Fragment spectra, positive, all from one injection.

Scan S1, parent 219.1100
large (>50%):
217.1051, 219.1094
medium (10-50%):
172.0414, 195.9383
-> Tentative composition C10H16N2NaO2+. Another ion of the same compound would help confirm this. Retention time: 1.4 min.

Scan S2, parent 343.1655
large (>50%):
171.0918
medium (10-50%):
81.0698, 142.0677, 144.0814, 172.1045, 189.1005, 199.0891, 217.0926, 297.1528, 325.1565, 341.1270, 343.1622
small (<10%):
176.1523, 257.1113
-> C19H23N2O4+; most likely C19H22N2O4 as [M+H]+. No structure assigned. Retention time: 2.2 min.

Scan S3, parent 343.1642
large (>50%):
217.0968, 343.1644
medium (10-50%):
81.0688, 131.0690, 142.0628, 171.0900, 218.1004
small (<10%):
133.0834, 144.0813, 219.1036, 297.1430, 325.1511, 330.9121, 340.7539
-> C19H23N2O4+; most likely C19H22N2O4 as [M+H]+. No structure assigned. A better scan would help confirm this. Confidence 0.77. Retention time: 2.4 min.
Fragment ions: m/z 81.0688 C6H9+; m/z 131.0690 C6H11O3+; m/z 144.0813 C10H10N+; m/z 217.0968 C12H13N2O2+; m/z 343.1644 precursor
Structure candidates for C19H22N2O4 [M+H]+, most likely first: Cc1cc(CO)c2cccc(NC(=O)C3CCCCC3C(=O)O)c2n1, p=16%; Cc1c(NC(=O)C2CC=CCC2C(=O)O)cccc1N1CCCC1=O, p=6%; none of these, p=78%

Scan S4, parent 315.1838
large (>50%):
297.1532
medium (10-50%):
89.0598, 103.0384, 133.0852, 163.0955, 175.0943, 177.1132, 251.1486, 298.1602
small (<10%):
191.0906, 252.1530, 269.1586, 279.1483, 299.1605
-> Likely magnesium adduct ion: MgC15H31O3S+. Confidence 0.50. Retention time: 2.3 min.

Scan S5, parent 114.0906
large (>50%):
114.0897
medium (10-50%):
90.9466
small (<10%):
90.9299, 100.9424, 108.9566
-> The ion is C6H12NO+. A better scan would help confirm this. Retention time: 1.8 min.

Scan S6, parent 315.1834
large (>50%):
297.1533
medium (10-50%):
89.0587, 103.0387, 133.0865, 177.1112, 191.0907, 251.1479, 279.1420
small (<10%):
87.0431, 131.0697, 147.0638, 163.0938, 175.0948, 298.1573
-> Likely magnesium adduct ion: MgC15H31O3S+. Confidence 0.50. Retention time: 2.3 min.

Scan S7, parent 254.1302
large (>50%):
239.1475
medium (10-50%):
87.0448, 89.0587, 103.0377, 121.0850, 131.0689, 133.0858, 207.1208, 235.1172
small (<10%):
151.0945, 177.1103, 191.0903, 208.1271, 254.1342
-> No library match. No formula scored well. Retention time: 2.1 min.

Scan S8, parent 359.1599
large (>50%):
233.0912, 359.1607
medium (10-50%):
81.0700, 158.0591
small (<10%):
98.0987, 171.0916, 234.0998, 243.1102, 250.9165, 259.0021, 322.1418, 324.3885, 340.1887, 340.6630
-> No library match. Tentative formulas, best first: C19H23N2O5+, score 0.43. By mass alone: 81.0700 C6H9+. Retention time: 2.2 min.

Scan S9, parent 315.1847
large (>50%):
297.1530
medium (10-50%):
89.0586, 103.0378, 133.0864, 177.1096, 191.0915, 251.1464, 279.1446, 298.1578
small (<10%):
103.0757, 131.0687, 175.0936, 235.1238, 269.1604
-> Likely magnesium adduct ion: MgC15H31O3S+. Confidence 0.50. Retention time: 2.3 min.

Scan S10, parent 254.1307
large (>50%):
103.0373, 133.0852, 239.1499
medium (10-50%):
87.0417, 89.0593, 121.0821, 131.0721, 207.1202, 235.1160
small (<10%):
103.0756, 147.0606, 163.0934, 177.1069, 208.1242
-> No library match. No formula scored well. Retention time: 2.0 min.

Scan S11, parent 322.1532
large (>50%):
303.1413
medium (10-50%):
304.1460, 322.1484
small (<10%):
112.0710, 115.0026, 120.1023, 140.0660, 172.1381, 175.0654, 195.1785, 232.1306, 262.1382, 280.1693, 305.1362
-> Tentative composition C19H20N3O2+. A better scan would help confirm this. Retention time: 2.2 min.

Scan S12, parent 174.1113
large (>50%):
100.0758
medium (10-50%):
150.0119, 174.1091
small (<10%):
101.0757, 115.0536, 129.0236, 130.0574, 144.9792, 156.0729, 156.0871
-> Tentative composition C8H16NO3+. A better scan would help confirm this. Confidence 0.66. Retention time: 1.8 min.
Fragment ions: m/z 100.0758 C5H10NO+

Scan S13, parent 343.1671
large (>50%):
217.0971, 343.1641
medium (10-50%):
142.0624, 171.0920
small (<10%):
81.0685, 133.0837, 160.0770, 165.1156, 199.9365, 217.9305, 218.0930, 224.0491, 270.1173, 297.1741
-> C19H23N2O4+; most likely C19H22N2O4 as [M+H]+. No structure assigned. A better scan would help confirm this. Confidence 0.71. Retention time: 2.4 min.
Fragment ions: m/z 171.0920 C11H11N2+; m/z 217.0971 C12H13N2O2+; m/z 343.1641 precursor
Structure candidates for C19H22N2O4 [M+H]+, most likely first: Cc1cc(CO)c2cccc(NC(=O)C3CCCCC3C(=O)O)c2n1, p=14%; Cc1c(NC(=O)C2CC=CCC2C(=O)O)cccc1N1CCCC1=O, p=5%; none of these, p=81%

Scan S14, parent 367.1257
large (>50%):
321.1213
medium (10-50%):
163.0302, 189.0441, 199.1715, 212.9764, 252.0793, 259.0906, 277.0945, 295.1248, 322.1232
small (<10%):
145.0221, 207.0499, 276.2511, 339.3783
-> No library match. Tentative formulas, best first: C18H18F3N2O3+, score 0.32. Mass differences fit CH2O2 to 321.1213. Retention time: 2.3 min.

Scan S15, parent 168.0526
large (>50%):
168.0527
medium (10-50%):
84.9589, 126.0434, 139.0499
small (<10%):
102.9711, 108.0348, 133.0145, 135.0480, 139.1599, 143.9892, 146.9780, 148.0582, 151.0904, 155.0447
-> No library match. No formula scored well. Mass differences fit H2O + NH3 to 133.0145. By mass alone: 155.0447 C6H7N2O3+, 139.0499 C6H7N2O2+. Retention time: 2.3 min.

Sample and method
Sample origin: Homo sapiens
Instrument: maXis
Study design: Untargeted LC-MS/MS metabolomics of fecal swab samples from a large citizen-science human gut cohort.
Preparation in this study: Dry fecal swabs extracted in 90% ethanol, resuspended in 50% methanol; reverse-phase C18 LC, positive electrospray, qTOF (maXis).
Material: feces
Clinical group: healthy
Extract: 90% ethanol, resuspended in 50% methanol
Project: AmericanGut3K dataset
Repository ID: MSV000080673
